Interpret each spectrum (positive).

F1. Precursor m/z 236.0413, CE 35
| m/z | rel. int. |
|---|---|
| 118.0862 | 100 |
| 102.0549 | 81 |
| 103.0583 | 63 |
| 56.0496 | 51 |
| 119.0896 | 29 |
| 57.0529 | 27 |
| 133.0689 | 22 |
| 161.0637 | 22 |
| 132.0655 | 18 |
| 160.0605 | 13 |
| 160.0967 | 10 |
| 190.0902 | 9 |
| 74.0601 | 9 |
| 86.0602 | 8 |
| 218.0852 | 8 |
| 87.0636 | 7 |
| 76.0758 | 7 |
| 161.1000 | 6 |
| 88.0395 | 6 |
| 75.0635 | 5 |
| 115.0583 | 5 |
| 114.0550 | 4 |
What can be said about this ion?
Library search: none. No confident formula. By mass alone: 160.0605 C6H10NO4+, 132.0655 C5H10NO3+, 102.0549 C4H8NO2+, 88.0395 C3H6NO2+, 86.0602 C4H8NO+, 76.0758 C3H10NO+, 74.0601 C3H8NO+, 56.0496 C3H6N+. RT 60 s.

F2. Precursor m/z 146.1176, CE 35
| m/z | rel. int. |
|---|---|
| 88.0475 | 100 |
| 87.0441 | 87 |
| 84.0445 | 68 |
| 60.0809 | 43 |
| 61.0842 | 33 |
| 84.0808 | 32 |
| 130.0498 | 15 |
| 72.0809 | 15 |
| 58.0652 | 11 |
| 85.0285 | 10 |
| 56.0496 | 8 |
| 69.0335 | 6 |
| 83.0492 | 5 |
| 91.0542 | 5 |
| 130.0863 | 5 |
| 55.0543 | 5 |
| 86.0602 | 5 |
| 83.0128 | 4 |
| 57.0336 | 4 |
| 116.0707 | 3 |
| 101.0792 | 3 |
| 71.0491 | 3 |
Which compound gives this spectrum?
Composition C7H16NO2+; not identified further. RT 66 s.
Annotated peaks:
  55.0543: C4H7+ (C3H9NO2 lost)
  56.0496: C3H6N+ (C4H10O2 lost)
  58.0652: C3H8N+ (C4H8O2 lost)
  60.0809: C3H10N+ (C4H6O2 lost)
  69.0335: C4H5O+ (C3H11NO lost)
  72.0809: C4H10N+ (C3H6O2 lost)
  83.0492: C5H7O+ (C2H9NO lost)
  84.0445: C4H6NO+ (C3H10O lost)
  84.0808: C5H10N+ (C2H6O2 lost)
  86.0602: C4H8NO+ (C3H8O lost)
  87.0441: C4H7O2+ (C3H9N lost)
  130.0863: C6H12NO2+ (CH4 lost)
Candidates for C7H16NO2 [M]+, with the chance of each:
  Acetylcholine, CC(=O)OCC[N+](C)(C)C: 0.06
  Deoxycarnitine, C[N+](C)(C)CCCC(=O)O: 0.04
  2-formyloxypropyl(trimethyl)azanium, CC(C[N+](C)(C)C)OC=O: 0.03
  other: 0.87

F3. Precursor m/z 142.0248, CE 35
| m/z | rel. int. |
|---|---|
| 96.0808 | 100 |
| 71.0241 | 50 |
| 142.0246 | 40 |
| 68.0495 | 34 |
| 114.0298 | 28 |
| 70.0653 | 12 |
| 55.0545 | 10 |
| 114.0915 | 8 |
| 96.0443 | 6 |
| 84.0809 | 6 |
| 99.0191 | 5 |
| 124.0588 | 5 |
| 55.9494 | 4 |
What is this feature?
Likely formula C4H3N3O3 ([M+H]+, ion C4H4N3O3+). RT 77 s.

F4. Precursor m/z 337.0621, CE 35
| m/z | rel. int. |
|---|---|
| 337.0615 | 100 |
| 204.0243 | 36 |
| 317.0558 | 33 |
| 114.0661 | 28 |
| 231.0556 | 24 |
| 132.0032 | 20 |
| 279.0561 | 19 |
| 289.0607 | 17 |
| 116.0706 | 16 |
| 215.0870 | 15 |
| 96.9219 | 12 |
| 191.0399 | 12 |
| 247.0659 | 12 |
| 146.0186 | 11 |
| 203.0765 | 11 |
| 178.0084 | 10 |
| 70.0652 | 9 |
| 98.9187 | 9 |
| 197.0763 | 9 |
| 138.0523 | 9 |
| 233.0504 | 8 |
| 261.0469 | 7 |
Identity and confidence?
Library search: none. No confident formula. Neutral losses: HF to 317.0558. By mass alone: 116.0706 C5H10NO2+, 114.0661 C4H8N3O+, 70.0652 C4H8N+. Possible markers: 70.0652 (proline immonium). RT 60 s.

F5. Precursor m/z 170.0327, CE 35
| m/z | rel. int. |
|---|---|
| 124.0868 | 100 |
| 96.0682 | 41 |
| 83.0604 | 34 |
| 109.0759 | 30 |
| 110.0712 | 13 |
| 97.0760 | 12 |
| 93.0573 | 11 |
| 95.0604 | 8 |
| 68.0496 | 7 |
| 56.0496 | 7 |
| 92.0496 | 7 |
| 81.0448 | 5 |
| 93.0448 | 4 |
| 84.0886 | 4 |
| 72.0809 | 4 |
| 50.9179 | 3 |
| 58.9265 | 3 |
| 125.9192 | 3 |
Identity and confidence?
Tentative composition C4H9KN3O2+. This ion alone may not settle the call. Much of the strong signal is not assigned to this ion. The spectrum may be mixed. RT 60 s.

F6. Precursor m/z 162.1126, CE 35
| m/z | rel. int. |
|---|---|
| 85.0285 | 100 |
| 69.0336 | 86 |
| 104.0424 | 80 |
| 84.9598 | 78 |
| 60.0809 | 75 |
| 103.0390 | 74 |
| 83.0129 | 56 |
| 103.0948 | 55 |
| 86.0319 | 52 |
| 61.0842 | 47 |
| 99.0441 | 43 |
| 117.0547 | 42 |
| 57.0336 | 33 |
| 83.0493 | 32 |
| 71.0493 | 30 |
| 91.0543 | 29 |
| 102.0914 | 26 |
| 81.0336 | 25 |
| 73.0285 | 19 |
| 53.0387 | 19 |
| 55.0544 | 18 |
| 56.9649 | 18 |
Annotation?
[M]+ of C7H16NO3; best candidate, uncertain: Carnitine, C[N+](C)(C)CC(O)CC(=O)O. RT 64 s.
Annotated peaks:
  53.0387: C4H5+ (C3H11NO3 lost)
  55.0544: C4H7+ (C3H9NO3 lost)
  57.0336: C3H5O+ (C4H11NO2 lost)
  60.0809: C3H10N+ (C4H6O3 lost)
  69.0336: C4H5O+ (C3H11NO2 lost)
  71.0493: C4H7O+ (C3H9NO2 lost)
  73.0285: C3H5O2+ (C4H11NO lost)
  81.0336: C5H5O+ (C2H11NO2 lost)
  83.0129: C4H3O2+ (C3H13NO lost)
  83.0493: C5H7O+ (C2H9NO2 lost)
  85.0285: C4H5O2+ (C3H11NO lost)
  91.0543: C7H7+ (H9NO3 lost)
  99.0441: C5H7O2+ (C2H9NO lost)
  102.0914: C5H12NO+ (C2H4O2 lost)
  103.0390: C4H7O3+ (C3H9N lost)
  117.0547: C5H9O3+ (C2H7N lost)
Candidates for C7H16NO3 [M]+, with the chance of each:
  Carnitine, C[N+](C)(C)CC(O)CC(=O)O: 0.65
  other: 0.35

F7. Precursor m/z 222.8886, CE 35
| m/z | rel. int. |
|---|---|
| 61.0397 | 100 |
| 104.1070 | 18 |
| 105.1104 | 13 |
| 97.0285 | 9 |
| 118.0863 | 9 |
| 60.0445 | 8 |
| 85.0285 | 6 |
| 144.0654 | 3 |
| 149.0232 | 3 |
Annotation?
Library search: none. No confident formula. RT 61 s.

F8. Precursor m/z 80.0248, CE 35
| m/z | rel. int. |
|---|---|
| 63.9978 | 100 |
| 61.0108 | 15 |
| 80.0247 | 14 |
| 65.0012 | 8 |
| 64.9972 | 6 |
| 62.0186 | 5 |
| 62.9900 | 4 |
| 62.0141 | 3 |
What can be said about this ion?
Likely Dimethyl sulfoxide, C[S+](C)[O-] (C2H6OS, [M+H]+). The selected precursor is its M+1 isotope peak. RT 77 s.

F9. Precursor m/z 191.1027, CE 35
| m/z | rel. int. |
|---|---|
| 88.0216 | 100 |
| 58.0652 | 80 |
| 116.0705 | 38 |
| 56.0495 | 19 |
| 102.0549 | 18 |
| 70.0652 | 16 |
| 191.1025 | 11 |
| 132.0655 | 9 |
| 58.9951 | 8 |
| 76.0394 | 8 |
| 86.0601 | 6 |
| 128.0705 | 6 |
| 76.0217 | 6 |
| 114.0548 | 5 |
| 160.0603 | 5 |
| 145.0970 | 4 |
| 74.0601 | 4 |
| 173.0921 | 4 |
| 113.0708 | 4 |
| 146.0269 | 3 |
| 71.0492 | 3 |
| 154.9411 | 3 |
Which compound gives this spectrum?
Composition C7H15N2O4+; not identified further. RT 75 s.
Annotated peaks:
  56.0495: C3H6N+ (C4H9NO4 lost)
  58.0652: C3H8N+ (C4H7NO4 lost)
  70.0652: C4H8N+ (C3H7NO4 lost)
  74.0601: C3H8NO+ (C4H7NO3 lost)
  76.0394: C2H6NO2+ (C5H9NO2 lost)
  86.0601: C4H8NO+ (C3H7NO3 lost)
  102.0549: C4H8NO2+ (C3H7NO2 lost)
  114.0548: C5H8NO2+ (C2H7NO2 lost)
  116.0705: C5H10NO2+ (C2H5NO2 lost)
  128.0705: C6H10NO2+ (CH5NO2 lost)
  132.0655: C5H10NO3+ (C2H5NO lost)
  145.0970: C6H13N2O2+ (CH2O2 lost)
  160.0603: C6H10NO4+ (CH5N lost)
  191.1025: precursor

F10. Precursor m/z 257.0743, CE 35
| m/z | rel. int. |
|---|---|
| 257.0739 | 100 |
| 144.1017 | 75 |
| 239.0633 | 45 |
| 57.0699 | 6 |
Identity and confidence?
[M+Na]+ of C8H14N2O6; best candidate, uncertain: Ethylenediaminetriacetic acid, O=C(O)CNCCN(CC(=O)O)CC(=O)O. Class: Carboxylic acids and derivatives. This ion alone may not settle the call. RT 69 s.
Annotated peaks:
  57.0699: C4H9+
  144.1017: C7H14NO2+ (CNNaO4 lost)
  239.0633: C8H12N2NaO5+ (H2O lost)
  257.0739: precursor

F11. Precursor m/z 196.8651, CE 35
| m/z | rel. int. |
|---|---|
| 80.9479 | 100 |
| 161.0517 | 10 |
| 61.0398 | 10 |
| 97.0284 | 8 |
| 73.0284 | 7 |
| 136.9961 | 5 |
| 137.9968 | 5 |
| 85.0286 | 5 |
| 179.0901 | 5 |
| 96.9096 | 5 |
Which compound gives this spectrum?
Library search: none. No confident formula. RT 60 s.

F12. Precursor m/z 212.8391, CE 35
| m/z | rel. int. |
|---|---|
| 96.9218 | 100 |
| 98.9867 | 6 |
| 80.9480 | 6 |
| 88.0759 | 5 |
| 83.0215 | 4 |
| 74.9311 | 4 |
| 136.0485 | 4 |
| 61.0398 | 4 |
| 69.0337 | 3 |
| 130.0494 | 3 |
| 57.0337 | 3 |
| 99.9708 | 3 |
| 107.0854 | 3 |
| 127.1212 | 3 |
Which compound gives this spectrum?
Reads as salt cluster ion (Cl3Na3K+). RT 59 s.

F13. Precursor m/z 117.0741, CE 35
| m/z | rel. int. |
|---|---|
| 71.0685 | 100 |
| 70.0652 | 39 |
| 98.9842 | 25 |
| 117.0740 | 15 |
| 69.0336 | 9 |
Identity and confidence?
Composition C5H10NO2+; not identified further. The selected precursor is its M+1 isotope peak. RT 63 s.

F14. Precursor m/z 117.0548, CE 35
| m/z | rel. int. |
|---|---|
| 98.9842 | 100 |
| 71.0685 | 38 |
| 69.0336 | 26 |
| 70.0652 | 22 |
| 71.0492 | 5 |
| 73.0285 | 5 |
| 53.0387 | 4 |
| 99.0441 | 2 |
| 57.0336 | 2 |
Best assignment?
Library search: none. No confident formula. By mass alone: 71.0492 C4H7O+, 69.0336 C4H5O+. RT 67 s.

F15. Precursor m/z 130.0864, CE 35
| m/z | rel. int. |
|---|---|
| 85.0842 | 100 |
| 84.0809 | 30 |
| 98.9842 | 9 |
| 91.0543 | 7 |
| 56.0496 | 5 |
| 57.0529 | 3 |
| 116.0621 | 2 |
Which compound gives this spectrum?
Likely formula C6H11NO2 ([M+H]+, ion C6H12NO2+). Much of the strong signal is not assigned to this ion. RT 76 s.

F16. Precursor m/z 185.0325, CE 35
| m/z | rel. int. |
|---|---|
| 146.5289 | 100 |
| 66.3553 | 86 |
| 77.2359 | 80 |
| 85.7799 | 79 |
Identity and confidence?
Tentative composition C5H10KN2O3+. This ion alone may not settle the call. Much of the strong signal is not assigned to this ion. The spectrum may be mixed. RT 60 s.

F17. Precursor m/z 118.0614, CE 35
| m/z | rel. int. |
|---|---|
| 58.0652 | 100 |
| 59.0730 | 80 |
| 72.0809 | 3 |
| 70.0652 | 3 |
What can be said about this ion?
Likely formula C3H7N3O2 ([M+H]+, ion C3H8N3O2+). RT 62 s.

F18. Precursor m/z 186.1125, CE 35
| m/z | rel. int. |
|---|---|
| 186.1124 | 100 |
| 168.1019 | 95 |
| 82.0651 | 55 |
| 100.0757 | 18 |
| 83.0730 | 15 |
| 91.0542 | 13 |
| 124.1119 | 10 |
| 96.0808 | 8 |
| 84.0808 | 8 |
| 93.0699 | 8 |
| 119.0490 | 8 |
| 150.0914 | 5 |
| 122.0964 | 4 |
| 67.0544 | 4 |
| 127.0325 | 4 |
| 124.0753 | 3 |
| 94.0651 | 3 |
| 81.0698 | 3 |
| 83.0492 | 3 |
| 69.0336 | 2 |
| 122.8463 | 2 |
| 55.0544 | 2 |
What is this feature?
Likely Ecgonine, CN1C2CCC1C(C(=O)O)C(O)C2 or a close isomer (C9H15NO3, [M+H]+). RT 71 s.
Annotated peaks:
  67.0544: C5H7+ (C4H9NO3 lost)
  82.0651: C5H8N+ (C4H8O3 lost)
  84.0808: C5H10N+ (C4H6O3 lost)
  91.0542: C7H7+ (C2H9NO3 lost)
  93.0699: C7H9+ (C2H7NO3 lost)
  96.0808: C6H10N+ (C3H6O3 lost)
  100.0757: C5H10NO+ (C4H6O2 lost)
  119.0490: C8H7O+ (CH9NO2 lost)
  122.0964: C8H12N+ (CH2O2 + H2O lost)
  124.1119: C8H14N+ (CH2O3 lost)
  150.0914: C9H12NO+ (2 H2O lost)
  168.1019: C9H14NO2+ (H2O lost)
  186.1124: precursor
Candidates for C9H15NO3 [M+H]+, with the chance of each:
  Ecgonine, CN1C2CCC1C(C(=O)O)C(O)C2: 0.20
  C=CC(C(=O)O)C1C(O)CCN1C (in silico): 0.03
  C=C(CC1CC(O)CN1C)C(=O)O (in silico): 0.03
  other: 0.74

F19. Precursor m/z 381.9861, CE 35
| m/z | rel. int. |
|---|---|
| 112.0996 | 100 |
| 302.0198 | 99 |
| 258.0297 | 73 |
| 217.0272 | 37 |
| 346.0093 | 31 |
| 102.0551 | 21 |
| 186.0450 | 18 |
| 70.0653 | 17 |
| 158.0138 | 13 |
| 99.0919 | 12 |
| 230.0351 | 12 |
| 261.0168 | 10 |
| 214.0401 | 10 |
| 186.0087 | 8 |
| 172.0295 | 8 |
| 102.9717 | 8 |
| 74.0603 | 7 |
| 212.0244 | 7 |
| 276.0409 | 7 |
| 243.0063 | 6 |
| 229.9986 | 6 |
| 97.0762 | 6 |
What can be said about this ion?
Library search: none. No confident formula. Neutral losses: HCl to 346.0093, HPO3 to 302.0198. By mass alone: 102.0551 C4H8NO2+, 99.0919 C5H11N2+, 97.0762 C5H9N2+, 74.0603 C3H8NO+, 70.0653 C4H8N+. Possible markers: 70.0653 (proline immonium). RT 76 s.

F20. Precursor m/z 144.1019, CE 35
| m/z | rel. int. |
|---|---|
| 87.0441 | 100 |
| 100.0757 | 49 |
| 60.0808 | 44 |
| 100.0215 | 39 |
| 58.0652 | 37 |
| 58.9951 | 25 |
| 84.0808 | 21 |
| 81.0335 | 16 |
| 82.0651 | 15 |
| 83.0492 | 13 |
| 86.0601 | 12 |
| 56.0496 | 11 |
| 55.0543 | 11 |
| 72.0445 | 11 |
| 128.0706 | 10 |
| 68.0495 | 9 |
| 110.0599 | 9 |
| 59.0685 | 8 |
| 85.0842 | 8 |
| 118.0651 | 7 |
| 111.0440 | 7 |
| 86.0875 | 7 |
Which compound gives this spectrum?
Tentative composition C7H14NO2+. RT 70 s.
Annotated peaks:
  55.0543: C4H7+ (C3H7NO2 lost)
  56.0496: C3H6N+ (C4H8O2 lost)
  58.0652: C3H8N+ (C4H6O2 lost)
  60.0808: C3H10N+ (C4H4O2 lost)
  68.0495: C4H6N+ (C3H8O2 lost)
  72.0445: C3H6NO+ (C4H8O lost)
  81.0335: C5H5O+ (C2H9NO lost)
  82.0651: C5H8N+ (C2H6O2 lost)
  83.0492: C5H7O+ (C2H7NO lost)
  84.0808: C5H10N+ (C2H4O2 lost)
  86.0601: C4H8NO+ (C3H6O lost)
  87.0441: C4H7O2+ (C3H7N lost)
  100.0757: C5H10NO+ (C2H4O lost)
  110.0599: C6H8NO+ (CH6O lost)
  128.0706: C6H10NO2+ (CH4 lost)

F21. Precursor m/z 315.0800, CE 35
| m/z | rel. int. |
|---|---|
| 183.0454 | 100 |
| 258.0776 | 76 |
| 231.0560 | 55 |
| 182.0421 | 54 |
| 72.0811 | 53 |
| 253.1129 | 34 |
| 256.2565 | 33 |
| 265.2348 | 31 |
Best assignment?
Composition C10H16N2NaO8+; not identified further. This scan alone may not settle the call. Much of the strong signal is not assigned to this ion. RT 72 s.

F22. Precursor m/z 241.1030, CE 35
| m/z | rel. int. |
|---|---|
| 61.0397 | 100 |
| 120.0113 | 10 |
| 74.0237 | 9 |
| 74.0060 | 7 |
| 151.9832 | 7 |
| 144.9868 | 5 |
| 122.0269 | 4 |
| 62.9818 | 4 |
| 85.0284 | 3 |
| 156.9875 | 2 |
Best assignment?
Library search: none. Tentative formulas, best first: C7H17N2O7+ 0.24. Neutral losses: C6H12O6 to 61.0397. By mass alone: 74.0237 C2H4NO2+. The spectrum may be mixed. RT 61 s.

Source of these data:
Instrument: Thermo Orbitrap ID-X tribrid
Sample: run type: pooled QC; chromatography: Reversed phase; Thermo Accucore C18 (100 2.1mm, 2.6um); material: Blood (plasma)
Data set: Metabolomics of COVID patients
